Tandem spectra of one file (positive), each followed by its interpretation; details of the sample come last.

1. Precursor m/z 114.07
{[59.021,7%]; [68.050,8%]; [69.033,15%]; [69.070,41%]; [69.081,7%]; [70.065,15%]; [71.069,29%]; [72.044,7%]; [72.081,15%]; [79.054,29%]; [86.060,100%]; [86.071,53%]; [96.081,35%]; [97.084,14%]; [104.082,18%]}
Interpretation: Formula: undetermined. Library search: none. RT = 336 s

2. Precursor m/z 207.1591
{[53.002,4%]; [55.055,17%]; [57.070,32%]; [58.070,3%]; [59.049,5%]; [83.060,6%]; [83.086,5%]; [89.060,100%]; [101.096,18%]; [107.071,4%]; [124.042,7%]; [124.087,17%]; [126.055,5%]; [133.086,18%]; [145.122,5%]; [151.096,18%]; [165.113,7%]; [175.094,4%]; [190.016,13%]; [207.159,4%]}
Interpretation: Small ions: 165.113 C8H13N4+, 133.086 C6H13O3+, 124.087 C6H10N3+, 101.096 C6H13O+, 89.060 C4H9O2+, 83.060 C4H7N2+, 57.070 C4H9+. Formula: undetermined. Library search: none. RT = 336 s

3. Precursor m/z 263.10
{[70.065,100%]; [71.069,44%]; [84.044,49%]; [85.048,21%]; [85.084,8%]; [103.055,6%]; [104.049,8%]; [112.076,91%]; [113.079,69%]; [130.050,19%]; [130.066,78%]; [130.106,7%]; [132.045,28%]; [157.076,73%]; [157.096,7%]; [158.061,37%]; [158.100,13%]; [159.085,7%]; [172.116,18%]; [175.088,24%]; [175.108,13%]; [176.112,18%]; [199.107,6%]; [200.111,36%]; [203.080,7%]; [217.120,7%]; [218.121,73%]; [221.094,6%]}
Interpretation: Small ions: 130.050 C5H8NO3+, 112.076 C6H10NO+, 104.049 C7H6N+, 103.055 C8H7+, 84.044 C4H6NO+, 70.065 C4H8N+. Formula: undetermined. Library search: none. RT = 329 s

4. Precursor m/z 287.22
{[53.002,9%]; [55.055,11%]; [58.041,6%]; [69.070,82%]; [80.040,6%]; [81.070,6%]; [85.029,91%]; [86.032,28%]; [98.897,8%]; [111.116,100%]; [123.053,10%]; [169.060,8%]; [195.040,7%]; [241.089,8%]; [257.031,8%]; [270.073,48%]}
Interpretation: Small ions: 85.029 C4H5O2+, 81.070 C6H9+, 69.070 C5H9+, 55.055 C4H7+. Formula: undetermined. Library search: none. RT = 329 s

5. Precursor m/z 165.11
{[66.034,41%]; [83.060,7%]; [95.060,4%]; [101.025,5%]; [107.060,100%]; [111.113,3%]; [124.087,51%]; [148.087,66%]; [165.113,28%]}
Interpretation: Small ions: 83.060 C4H7N2+. Formula: undetermined. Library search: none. RT = 335 s

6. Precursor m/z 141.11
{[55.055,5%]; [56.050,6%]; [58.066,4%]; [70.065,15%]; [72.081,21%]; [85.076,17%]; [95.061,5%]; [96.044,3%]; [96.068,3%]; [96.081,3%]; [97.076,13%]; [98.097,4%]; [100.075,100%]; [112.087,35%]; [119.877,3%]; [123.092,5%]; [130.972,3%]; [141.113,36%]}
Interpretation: Small ions: 72.081 C4H10N+. Formula: undetermined. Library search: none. RT = 337 s

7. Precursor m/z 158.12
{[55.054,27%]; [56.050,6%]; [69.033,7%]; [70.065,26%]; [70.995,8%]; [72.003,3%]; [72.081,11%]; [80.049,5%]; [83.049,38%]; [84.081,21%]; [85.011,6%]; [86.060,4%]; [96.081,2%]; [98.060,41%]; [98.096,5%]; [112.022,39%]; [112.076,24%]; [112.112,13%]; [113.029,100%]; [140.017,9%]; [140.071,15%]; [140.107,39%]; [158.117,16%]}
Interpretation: Small ions: 140.107 C8H14NO+. Formula: undetermined. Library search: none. RT = 324 s

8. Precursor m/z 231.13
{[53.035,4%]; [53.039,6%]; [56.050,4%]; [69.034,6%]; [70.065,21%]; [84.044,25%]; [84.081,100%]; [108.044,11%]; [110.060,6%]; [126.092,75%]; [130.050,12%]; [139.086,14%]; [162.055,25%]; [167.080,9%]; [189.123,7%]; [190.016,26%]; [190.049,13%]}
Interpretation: Formula: undetermined. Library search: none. RT = 335 s

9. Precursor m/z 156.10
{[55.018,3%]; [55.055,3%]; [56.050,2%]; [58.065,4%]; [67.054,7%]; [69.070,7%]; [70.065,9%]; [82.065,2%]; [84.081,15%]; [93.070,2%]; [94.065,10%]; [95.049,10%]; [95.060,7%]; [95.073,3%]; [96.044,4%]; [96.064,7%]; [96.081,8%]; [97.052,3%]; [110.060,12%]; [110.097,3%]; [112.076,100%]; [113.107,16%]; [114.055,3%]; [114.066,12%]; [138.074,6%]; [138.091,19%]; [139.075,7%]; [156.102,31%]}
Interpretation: Small ions: 112.076 C6H10NO+, 110.060 C6H8NO+, 95.060 C5H7N2+, 94.065 C6H8N+, 84.081 C5H10N+, 70.065 C4H8N+, 69.070 C5H9+. Formula: undetermined. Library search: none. RT = 324 s

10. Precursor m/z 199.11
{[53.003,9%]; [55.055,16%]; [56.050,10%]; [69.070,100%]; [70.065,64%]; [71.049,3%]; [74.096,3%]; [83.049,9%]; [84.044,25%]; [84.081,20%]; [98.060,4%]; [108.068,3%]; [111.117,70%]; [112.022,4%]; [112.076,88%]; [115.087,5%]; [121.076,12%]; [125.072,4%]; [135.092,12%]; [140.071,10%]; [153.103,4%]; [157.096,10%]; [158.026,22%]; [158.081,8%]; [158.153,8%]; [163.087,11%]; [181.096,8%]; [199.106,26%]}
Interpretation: Small ions: 121.076 C7H9N2+, 111.117 C8H15+, 84.081 C5H10N+, 83.049 C5H7O+, 69.070 C5H9+, 56.050 C3H6N+. Formula: undetermined. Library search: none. RT = 326 s

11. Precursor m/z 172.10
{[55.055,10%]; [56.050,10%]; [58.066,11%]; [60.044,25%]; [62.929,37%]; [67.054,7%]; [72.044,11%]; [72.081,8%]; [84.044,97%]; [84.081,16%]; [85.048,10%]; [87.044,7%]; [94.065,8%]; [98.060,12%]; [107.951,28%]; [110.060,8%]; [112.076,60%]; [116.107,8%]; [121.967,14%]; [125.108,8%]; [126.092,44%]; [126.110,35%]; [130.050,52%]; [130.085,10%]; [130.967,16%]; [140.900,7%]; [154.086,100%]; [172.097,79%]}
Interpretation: Formula: undetermined. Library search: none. RT = 326 s

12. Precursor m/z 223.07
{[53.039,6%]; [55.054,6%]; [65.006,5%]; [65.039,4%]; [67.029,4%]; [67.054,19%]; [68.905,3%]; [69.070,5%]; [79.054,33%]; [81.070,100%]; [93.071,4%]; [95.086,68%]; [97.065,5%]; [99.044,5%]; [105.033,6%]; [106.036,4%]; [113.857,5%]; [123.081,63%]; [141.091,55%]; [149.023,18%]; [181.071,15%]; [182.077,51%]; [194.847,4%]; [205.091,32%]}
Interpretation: Small ions: 149.023 C8H5O3+, 123.081 C8H11O+, 99.044 C5H7O2+, 81.070 C6H9+, 79.054 C6H7+, 69.070 C5H9+, 67.054 C5H7+, 55.054 C4H7+, 53.039 C4H5+. Formula: undetermined. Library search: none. RT = 324 s

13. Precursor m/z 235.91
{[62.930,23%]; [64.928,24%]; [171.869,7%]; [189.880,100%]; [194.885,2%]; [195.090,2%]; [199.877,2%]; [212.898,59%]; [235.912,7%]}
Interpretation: Likely inorganic or metal-containing ion. RT = 333 s

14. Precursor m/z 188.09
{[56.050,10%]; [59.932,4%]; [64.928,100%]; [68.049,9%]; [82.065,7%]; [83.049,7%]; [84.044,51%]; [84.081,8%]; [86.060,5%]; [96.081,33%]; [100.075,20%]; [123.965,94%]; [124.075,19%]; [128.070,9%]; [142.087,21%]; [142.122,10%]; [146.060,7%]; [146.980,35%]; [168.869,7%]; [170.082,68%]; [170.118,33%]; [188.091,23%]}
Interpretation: Small ions: 100.075 C5H10NO+, 96.081 C6H10N+, 86.060 C4H8NO+, 84.081 C5H10N+, 84.044 C4H6NO+, 83.049 C5H7O+, 82.065 C5H8N+, 68.049 C4H6N+. Formula: undetermined. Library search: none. RT = 327 s

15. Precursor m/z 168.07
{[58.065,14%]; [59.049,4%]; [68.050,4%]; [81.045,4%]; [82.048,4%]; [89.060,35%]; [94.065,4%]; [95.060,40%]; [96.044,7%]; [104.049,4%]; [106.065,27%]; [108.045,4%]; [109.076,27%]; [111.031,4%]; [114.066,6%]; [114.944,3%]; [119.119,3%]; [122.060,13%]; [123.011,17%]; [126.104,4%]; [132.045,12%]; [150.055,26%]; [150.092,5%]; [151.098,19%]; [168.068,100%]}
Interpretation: Small ions: 109.076 C6H9N2+, 106.065 C7H8N+, 95.060 C5H7N2+, 94.065 C6H8N+, 89.060 C4H9O2+, 59.049 C3H7O+, 58.065 C3H8N+. Formula: undetermined. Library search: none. RT = 326 s

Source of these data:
Sample origin: Homo sapiens
Instrument: Q Exactive
Sample: extract: chloroform/methanol/water (1:3:1); clinical group: resistant hypertension patients; material: urine; method: pHILIC, Q Exactive, positive mode MS/MS; smoking: NonSmoker
Study: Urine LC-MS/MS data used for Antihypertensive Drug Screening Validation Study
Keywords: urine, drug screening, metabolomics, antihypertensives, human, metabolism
